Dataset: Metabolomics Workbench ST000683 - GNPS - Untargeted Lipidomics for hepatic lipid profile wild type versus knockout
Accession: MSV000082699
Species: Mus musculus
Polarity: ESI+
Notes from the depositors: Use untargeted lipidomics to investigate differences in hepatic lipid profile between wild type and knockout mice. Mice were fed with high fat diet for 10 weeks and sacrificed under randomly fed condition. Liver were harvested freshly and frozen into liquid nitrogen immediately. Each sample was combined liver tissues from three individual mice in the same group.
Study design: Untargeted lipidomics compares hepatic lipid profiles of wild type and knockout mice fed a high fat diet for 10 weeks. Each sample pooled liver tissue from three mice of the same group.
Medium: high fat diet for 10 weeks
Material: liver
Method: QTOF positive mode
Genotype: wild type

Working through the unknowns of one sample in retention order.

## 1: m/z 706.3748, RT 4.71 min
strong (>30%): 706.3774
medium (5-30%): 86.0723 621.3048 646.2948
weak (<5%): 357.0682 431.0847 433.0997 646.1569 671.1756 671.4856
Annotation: No confident match or formula.

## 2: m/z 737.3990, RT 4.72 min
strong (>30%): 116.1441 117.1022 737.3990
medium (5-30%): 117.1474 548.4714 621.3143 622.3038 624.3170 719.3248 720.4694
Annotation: Fragments with one fitting formula: 117.1022 C5H13N2O+, 116.1441 C7H18N+.

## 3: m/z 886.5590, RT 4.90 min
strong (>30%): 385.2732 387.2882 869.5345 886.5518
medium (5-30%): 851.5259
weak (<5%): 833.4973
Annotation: Precursor loses NH3 to 869.5345, H2O + NH3 to 851.5259.

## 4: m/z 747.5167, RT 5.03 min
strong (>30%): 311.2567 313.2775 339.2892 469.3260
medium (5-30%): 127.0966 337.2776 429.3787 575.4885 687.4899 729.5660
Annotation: Likely formula C40H75O10P ([M+H]+, ion C40H76O10P+). Class: Glycerophospholipids. Confidence 0.82.
Peak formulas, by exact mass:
m/z 311.2567 C19H35O3+
m/z 339.2892 C21H39O3+
m/z 469.3260 C23H50O7P+
m/z 575.4885 C33H67O7+

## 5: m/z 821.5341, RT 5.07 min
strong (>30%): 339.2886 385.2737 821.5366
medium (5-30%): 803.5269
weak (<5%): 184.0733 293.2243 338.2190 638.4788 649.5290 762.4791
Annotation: Tentative composition C46H78O10P+.
Peak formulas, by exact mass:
m/z 339.2886 C21H39O3+
m/z 649.5290 C40H74O4P+
m/z 803.5269 C46H76O9P+ (loss of H2O)
m/z 821.5366 C46H78O10P+ precursor

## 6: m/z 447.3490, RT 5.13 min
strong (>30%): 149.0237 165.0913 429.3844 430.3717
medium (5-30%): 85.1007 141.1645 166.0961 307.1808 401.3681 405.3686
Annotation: Fragments with one fitting formula: 141.1645 C10H21+, 85.1007 C6H13+.

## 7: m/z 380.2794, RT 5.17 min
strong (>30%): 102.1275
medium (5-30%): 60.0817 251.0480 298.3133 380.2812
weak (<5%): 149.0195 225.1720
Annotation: Formula candidates: C22H38NO4+ 0.63. If right, neutral C22H37NO4, [M+H]+. Under C22H38NO4+: assigned ions: 102.1275 C6H16N+, 60.0817 C3H10N+.

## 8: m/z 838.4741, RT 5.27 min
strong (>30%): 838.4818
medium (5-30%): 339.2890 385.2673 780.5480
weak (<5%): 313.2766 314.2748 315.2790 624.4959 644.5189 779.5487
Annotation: Tentative composition C48H69KN3O7+. Another ion of the same compound would help confirm this.
